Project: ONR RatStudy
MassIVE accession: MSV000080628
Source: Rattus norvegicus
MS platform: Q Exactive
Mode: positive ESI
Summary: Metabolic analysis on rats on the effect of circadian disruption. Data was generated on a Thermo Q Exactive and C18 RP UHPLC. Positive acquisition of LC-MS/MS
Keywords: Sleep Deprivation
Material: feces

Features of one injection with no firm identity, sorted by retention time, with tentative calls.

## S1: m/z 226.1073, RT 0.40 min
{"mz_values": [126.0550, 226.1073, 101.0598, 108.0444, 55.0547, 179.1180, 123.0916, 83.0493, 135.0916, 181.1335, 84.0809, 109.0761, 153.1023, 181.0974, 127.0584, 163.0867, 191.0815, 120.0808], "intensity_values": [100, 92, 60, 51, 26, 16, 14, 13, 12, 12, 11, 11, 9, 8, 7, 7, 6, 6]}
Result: Ion C11H16NO4+, likely [M+H]+ of C11H15NO4; structure open. (p = 0.80).
Chance of each structure for C11H15NO4 [M+H]+: 5-(3-hydroxy-2-methyl-4-oxo-1-pyridinyl)pentanoic acid, Cc1c(O)c(=O)ccn1CCCCC(=O)O 24%; something else 76%
Peaks: m/z 55.0547 C4H7+; m/z 83.0493 C5H7O+; m/z 84.0809 C5H10N+; m/z 101.0598 C5H9O2+; m/z 108.0444 C6H6NO+; m/z 120.0808 C8H10N+; m/z 126.0550 C6H8NO2+; m/z 226.1073 C11H16NO4+ (precursor)

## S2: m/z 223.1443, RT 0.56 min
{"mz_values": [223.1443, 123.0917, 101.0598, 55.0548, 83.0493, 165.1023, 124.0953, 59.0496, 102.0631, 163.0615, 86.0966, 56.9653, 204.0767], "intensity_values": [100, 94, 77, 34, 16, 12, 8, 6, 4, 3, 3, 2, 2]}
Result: Tentative composition C12H19N2O2+. (p = 0.84).
Peaks: m/z 55.0548 C4H7+; m/z 59.0496 C3H7O+; m/z 83.0493 C5H7O+; m/z 101.0598 C5H9O2+; m/z 123.0917 C7H11N2+; m/z 165.1023 C9H13N2O+ (loss of C3H6O); m/z 223.1443 C12H19N2O2+ (precursor)

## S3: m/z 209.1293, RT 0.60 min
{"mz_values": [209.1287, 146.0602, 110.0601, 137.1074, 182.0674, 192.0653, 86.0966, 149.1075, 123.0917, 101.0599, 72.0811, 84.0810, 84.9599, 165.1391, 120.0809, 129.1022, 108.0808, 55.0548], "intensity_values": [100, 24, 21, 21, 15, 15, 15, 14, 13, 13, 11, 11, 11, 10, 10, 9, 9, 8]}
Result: Tentative composition C11H17N2O2+. (p = 0.78).
Peaks: m/z 55.0548 C4H7+; m/z 72.0811 C4H10N+; m/z 84.0810 C5H10N+; m/z 86.0966 C5H12N+; m/z 101.0599 C5H9O2+; m/z 108.0808 C7H10N+; m/z 110.0601 C6H8NO+ (loss of C5H9NO); m/z 120.0809 C8H10N+ (loss of C3H7NO2); m/z 123.0917 C7H11N2+ (loss of C4H6O2); m/z 129.1022 C6H13N2O+ (loss of C5H4O); m/z 137.1074 C8H13N2+ (loss of C3H4O2); m/z 146.0602 C9H8NO+ (loss of C2H9NO); m/z 149.1075 C9H13N2+ (loss of C2H4O2); m/z 165.1391 C10H17N2+ (loss of CO2); m/z 209.1287 C11H17N2O2+ (precursor)

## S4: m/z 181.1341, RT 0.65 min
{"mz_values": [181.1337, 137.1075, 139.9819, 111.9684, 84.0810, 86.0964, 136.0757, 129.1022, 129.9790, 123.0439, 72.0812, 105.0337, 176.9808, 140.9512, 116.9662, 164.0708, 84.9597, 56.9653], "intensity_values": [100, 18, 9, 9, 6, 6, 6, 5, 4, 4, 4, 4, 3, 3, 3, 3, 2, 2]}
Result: Tentative composition C10H17N2O+. This scan alone may not settle the call.

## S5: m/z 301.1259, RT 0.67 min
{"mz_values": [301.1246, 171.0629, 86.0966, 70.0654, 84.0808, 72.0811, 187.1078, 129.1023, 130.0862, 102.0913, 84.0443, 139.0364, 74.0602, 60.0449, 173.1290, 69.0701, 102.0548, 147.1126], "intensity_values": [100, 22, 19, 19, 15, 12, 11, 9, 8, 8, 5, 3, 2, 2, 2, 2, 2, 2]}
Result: Low-mass fragments fit 147.1126 C6H15N2O2+, 102.0548 C4H8NO2+, 86.0966 C5H12N+, 84.0808 C5H10N+, 84.0443 C4H6NO+, 74.0602 C3H8NO+, 72.0811 C4H10N+, 70.0654 C4H8N+, 69.0701 C5H9+, 60.0449 C2H6NO+. Possible markers: 86.0966 (leucine or isoleucine immonium), 84.0808 (lysine or pipecolate immonium), 84.0443 (glutamate or glutamine fragment). No formula scored well. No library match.

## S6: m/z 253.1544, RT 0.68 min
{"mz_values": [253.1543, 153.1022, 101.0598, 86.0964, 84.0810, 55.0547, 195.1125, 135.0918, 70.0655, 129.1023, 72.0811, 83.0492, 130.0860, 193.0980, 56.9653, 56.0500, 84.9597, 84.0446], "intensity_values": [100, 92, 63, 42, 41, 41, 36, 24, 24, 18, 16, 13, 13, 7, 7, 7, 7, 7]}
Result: Ion C13H21N2O3+, likely [M+H]+ of C13H20N2O3; structure open. (p = 0.72).
Peaks: m/z 55.0547 C4H7+; m/z 56.0500 C3H6N+; m/z 70.0655 C4H8N+; m/z 72.0811 C4H10N+; m/z 83.0492 C5H7O+; m/z 84.0446 C4H6NO+; m/z 84.0810 C5H10N+; m/z 86.0964 C5H12N+; m/z 101.0598 C5H9O2+; m/z 129.1023 C6H13N2O+; m/z 130.0860 C6H12NO2+; m/z 135.0918 C8H11N2+; m/z 153.1022 C8H13N2O+; m/z 193.0980 C10H13N2O2+ (loss of C3H8O); m/z 195.1125 C10H15N2O2+ (loss of C3H6O); m/z 253.1543 C13H21N2O3+ (precursor)

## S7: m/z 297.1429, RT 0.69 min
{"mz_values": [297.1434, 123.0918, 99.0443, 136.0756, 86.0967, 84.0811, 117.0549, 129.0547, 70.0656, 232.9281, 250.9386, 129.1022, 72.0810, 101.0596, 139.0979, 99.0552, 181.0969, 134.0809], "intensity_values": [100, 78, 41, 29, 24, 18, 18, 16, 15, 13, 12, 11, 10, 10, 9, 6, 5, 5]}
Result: Low-mass fragments fit 134.0809 C5H12NO3+, 123.0918 C7H11N2+, 117.0549 C5H9O3+, 99.0552 C4H7N2O+, 86.0967 C5H12N+, 84.0811 C5H10N+, 72.0810 C4H10N+, 70.0656 C4H8N+. Possible markers: 86.0967 (leucine or isoleucine immonium), 84.0811 (lysine or pipecolate immonium), 70.0656 (proline immonium). Ranked ion formulas (unconfirmed): C14H21N2O5+, score 0.08. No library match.

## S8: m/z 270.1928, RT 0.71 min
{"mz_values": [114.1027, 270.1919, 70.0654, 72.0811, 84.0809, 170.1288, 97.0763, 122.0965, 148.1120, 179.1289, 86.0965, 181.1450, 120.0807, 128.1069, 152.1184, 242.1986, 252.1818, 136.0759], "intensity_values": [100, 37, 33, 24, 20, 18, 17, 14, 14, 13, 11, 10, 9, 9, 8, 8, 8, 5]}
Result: Tentative composition C12H24N5O2+. Likely class: Carboxylic acids and derivatives. This scan alone may not settle the call. (p = 0.77).
Peaks: m/z 70.0654 C4H8N+; m/z 72.0811 C4H10N+; m/z 84.0809 C5H10N+; m/z 86.0965 C5H12N+; m/z 97.0763 C5H9N2+; m/z 114.1027 C5H12N3+; m/z 120.0807 C8H10N+; m/z 122.0965 C8H12N+; m/z 128.1069 C7H14NO+; m/z 136.0759 C8H10NO+; m/z 148.1120 C10H14N+; m/z 152.1184 C8H14N3+; m/z 170.1288 C8H16N3O+; m/z 179.1289 C9H15N4+ (loss of C3H9NO2); m/z 181.1450 C9H17N4+ (loss of C3H7NO2); m/z 242.1986 C11H24N5O+ (loss of CO); m/z 252.1818 C12H22N5O+ (loss of H2O); m/z 270.1919 C12H24N5O2+ (precursor)

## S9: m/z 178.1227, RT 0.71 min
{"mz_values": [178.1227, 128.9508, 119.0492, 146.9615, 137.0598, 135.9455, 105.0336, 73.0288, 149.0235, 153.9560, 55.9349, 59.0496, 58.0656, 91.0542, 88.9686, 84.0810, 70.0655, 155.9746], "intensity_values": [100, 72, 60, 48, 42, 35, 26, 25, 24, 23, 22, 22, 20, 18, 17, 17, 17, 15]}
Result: Composition C11H16NO+; not identified further. This scan alone may not settle the call. Much of the strong signal is not assigned to this ion.

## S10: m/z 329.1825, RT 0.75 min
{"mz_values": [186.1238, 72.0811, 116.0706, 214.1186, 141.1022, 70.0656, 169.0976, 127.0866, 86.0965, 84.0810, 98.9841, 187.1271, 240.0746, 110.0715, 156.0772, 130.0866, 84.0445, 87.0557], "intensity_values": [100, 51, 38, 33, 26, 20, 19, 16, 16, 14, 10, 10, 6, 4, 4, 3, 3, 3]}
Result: [M+H]+ of C14H24N4O5; a weak lead is Asn-Val-Pro, CC(C)C(NC(=O)C(N)CC(N)=O)C(=O)N1CCCC1C(=O)O or something close to it. (p = 0.60).
Chance of each structure for C14H24N4O5 [M+H]+: Asn-Val-Pro, CC(C)C(NC(=O)C(N)CC(N)=O)C(=O)N1CCCC1C(=O)O 60%; something else 40%
Peaks: m/z 70.0656 C4H8N+; m/z 72.0811 C4H10N+; m/z 84.0810 C5H10N+; m/z 86.0965 C5H12N+; m/z 116.0706 C5H10NO2+; m/z 127.0866 C6H11N2O+; m/z 141.1022 C7H13N2O+; m/z 169.0976 C8H13N2O2+; m/z 186.1238 C8H16N3O2+; m/z 214.1186 C9H16N3O3+

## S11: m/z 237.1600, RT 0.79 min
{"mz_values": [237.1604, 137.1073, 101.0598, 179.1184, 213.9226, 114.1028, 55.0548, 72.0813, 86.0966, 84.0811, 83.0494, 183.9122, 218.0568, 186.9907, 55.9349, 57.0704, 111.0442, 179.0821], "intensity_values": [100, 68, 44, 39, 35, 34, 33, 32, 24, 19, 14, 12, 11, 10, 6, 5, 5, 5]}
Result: Ion C13H21N2O2+, likely [M+H]+ of C13H20N2O2; structure open. (p = 0.72).
Peaks: m/z 55.0548 C4H7+; m/z 57.0704 C4H9+; m/z 72.0813 C4H10N+; m/z 83.0494 C5H7O+; m/z 84.0811 C5H10N+; m/z 86.0966 C5H12N+; m/z 101.0598 C5H9O2+; m/z 111.0442 C6H7O2+; m/z 137.1073 C8H13N2+; m/z 179.0821 C9H11N2O2+ (loss of C4H10); m/z 179.1184 C10H15N2O+ (loss of C3H6O); m/z 237.1604 C13H21N2O2+ (precursor)

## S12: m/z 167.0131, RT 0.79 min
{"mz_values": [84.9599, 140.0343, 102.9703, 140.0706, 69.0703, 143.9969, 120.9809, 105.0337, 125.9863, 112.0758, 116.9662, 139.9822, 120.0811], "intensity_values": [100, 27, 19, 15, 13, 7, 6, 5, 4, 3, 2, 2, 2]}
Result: Probably not a sample metabolite as such: calcium adduct ion, CaC5H7N2O2+. (p = 0.86)

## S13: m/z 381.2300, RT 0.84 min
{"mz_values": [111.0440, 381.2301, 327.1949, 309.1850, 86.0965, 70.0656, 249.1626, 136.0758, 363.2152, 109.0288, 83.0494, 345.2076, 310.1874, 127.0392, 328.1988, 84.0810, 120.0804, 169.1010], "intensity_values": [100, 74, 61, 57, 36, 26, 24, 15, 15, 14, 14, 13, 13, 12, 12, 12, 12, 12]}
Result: Losses from the precursor: 2 H2O to 345.2076. Low-mass fragments fit 169.1010 C13H13+, 120.0804 C8H10N+, 109.0288 C6H5O2+, 86.0965 C5H12N+, 84.0810 C5H10N+, 83.0494 C5H7O+, 70.0656 C4H8N+. Possible markers: 86.0965 (leucine or isoleucine immonium), 70.0656 (proline immonium). No formula scored well. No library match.

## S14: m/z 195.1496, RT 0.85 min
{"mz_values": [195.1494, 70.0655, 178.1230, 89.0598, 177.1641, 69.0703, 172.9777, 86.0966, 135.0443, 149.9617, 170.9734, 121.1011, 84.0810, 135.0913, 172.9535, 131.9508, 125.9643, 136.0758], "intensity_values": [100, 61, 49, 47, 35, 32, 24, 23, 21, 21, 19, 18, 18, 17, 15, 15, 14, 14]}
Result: Ion C11H19N2O+, likely [M+NH4]+ of C11H15NO; structure open. This scan alone may not settle the call. (p = 0.81).
Peaks: m/z 69.0703 C5H9+; m/z 70.0655 C4H8N+; m/z 84.0810 C5H10N+; m/z 86.0966 C5H12N+; m/z 121.1011 C9H13+ (loss of C2H6N2O); m/z 135.0913 C8H11N2+ (loss of C3H8O); m/z 136.0758 C8H10NO+ (loss of C3H9N); m/z 178.1230 C11H16NO+ (loss of NH3); m/z 195.1494 C11H19N2O+ (precursor)

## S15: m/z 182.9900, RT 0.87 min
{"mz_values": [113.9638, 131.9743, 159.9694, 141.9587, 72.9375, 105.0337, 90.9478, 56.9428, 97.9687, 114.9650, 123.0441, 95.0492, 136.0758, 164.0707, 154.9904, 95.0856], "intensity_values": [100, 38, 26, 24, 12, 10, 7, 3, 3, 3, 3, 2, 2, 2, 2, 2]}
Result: Likely inorganic or metal-containing ion. (p = 0.80)

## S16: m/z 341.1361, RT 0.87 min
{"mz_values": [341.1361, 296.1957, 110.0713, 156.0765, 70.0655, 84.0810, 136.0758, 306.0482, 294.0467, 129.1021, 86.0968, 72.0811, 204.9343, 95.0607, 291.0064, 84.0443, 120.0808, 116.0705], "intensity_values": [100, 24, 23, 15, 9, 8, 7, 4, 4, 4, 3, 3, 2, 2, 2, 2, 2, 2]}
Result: Low-mass fragments fit 156.0765 C6H10N3O2+, 120.0808 C8H10N+, 116.0705 C5H10NO2+, 95.0607 C5H7N2+, 86.0968 C5H12N+, 84.0810 C5H10N+, 84.0443 C4H6NO+, 72.0811 C4H10N+, 70.0655 C4H8N+. Possible markers: 84.0810 (lysine or pipecolate immonium), 70.0655 (proline immonium). No formula scored well. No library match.

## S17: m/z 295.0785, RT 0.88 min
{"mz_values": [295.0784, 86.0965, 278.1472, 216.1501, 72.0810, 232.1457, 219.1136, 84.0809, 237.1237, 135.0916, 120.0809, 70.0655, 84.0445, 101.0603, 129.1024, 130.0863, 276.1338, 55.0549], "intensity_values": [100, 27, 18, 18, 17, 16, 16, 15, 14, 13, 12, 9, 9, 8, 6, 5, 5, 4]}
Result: Tentative composition C10H19N2O4S2+. The call may need more than this one scan. (p = 0.55).
Chance of each structure for C10H18N2O4S2 [M+H]+: CCC(C)C1=NC(C(=O)NCCS(=O)(=O)O)CS1 21%; something else 79%
Peaks: m/z 55.0549 C4H7+; m/z 70.0655 C4H8N+; m/z 72.0810 C4H10N+; m/z 84.0445 C4H6NO+; m/z 84.0809 C5H10N+; m/z 86.0965 C5H12N+; m/z 101.0603 C5H9O2+; m/z 120.0809 C8H10N+; m/z 129.1024 C6H13N2O+; m/z 130.0863 C6H12NO2+; m/z 135.0916 C8H11N2+; m/z 295.0784 C10H19N2O4S2+ (precursor)

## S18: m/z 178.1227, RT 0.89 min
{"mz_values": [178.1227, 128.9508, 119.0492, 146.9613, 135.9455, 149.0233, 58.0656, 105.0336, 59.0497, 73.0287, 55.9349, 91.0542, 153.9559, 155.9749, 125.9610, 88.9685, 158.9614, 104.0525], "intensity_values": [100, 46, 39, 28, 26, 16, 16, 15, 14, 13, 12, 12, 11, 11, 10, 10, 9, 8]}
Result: Composition C11H16NO+; not identified further.

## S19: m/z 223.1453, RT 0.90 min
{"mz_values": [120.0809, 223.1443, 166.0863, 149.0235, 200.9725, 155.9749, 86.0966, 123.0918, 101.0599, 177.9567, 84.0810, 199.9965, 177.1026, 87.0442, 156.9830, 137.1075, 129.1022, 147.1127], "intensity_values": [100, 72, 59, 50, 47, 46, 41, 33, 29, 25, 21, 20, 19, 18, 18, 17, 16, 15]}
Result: Tentative composition C12H19N2O2+. This scan alone may not settle the call. (p = 0.86).
Peaks: m/z 84.0810 C5H10N+; m/z 86.0966 C5H12N+; m/z 87.0442 C4H7O2+; m/z 101.0599 C5H9O2+; m/z 120.0809 C8H10N+; m/z 123.0918 C7H11N2+; m/z 129.1022 C6H13N2O+ (loss of C6H6O); m/z 137.1075 C8H13N2+ (loss of C4H6O2); m/z 147.1127 C6H15N2O2+ (loss of C6H4); m/z 166.0863 C9H12NO2+ (loss of C3H7N); m/z 177.1026 C10H13N2O+ (loss of C2H6O); m/z 223.1443 C12H19N2O2+ (precursor)

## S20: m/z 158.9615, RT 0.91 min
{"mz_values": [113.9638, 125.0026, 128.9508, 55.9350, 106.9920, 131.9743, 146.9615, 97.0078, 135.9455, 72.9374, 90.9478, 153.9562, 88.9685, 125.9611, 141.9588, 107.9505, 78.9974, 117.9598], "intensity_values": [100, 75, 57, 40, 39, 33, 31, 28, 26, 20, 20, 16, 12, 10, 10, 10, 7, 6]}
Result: Likely inorganic or metal-containing ion. (p = 0.80)

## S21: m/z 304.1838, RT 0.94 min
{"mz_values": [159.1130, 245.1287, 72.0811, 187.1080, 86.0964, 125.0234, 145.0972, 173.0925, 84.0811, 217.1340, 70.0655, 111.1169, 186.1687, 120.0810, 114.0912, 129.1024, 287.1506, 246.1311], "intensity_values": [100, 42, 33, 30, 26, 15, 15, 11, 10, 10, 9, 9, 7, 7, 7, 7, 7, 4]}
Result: Low-mass fragments fit 120.0810 C8H10N+, 111.1169 C8H15+, 86.0964 C5H12N+, 84.0811 C5H10N+, 72.0811 C4H10N+, 70.0655 C4H8N+. Possible markers: 86.0964 (leucine or isoleucine immonium). No formula scored well. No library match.

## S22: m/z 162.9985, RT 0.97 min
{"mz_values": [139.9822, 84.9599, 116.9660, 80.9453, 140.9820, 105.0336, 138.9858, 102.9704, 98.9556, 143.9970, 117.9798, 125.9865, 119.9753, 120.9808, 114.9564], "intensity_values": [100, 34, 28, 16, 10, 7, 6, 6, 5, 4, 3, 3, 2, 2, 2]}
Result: Likely inorganic or metal-containing ion. (p = 0.80)

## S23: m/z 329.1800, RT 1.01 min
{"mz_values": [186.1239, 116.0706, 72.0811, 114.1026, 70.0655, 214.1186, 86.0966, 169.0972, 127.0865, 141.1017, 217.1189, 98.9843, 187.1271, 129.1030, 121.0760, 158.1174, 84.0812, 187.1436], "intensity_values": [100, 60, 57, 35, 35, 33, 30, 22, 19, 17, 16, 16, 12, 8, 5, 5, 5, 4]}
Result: [M+H]+ of C14H24N4O5; a weak lead is Asn-Val-Pro, CC(C)C(NC(=O)C(N)CC(N)=O)C(=O)N1CCCC1C(=O)O or something close to it. (p = 0.69).
Chance of each structure for C14H24N4O5 [M+H]+: Asn-Val-Pro, CC(C)C(NC(=O)C(N)CC(N)=O)C(=O)N1CCCC1C(=O)O 69%; something else 31%
Peaks: m/z 70.0655 C4H8N+; m/z 72.0811 C4H10N+; m/z 84.0812 C5H10N+; m/z 86.0966 C5H12N+; m/z 114.1026 C5H12N3+; m/z 116.0706 C5H10NO2+; m/z 121.0760 C7H9N2+; m/z 127.0865 C6H11N2O+; m/z 129.1030 C6H13N2O+; m/z 141.1017 C7H13N2O+; m/z 158.1174 C8H16NO2+; m/z 169.0972 C8H13N2O2+; m/z 186.1239 C8H16N3O2+; m/z 214.1186 C9H16N3O3+; m/z 217.1189 C9H17N2O4+

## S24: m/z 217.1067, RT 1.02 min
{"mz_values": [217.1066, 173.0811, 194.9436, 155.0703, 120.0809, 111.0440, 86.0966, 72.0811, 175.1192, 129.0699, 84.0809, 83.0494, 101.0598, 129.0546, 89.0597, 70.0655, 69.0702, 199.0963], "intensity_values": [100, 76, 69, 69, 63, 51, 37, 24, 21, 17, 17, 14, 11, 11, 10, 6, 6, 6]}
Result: Low-mass fragments fit 120.0809 C8H10N+, 89.0597 C4H9O2+, 86.0966 C5H12N+, 84.0809 C5H10N+, 72.0811 C4H10N+, 70.0655 C4H8N+, 69.0702 C5H9+. Possible markers: 120.0809 (phenylalanine immonium), 86.0966 (leucine or isoleucine immonium), 84.0809 (lysine or pipecolate immonium). No formula scored well. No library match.

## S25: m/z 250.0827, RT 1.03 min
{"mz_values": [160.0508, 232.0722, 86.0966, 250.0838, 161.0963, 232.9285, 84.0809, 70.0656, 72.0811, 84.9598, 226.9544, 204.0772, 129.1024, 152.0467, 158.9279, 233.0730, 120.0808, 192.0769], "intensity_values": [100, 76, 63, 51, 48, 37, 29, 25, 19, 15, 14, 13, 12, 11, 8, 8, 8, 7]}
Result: Tentative composition C11H12N3O4+. This scan alone may not settle the call.
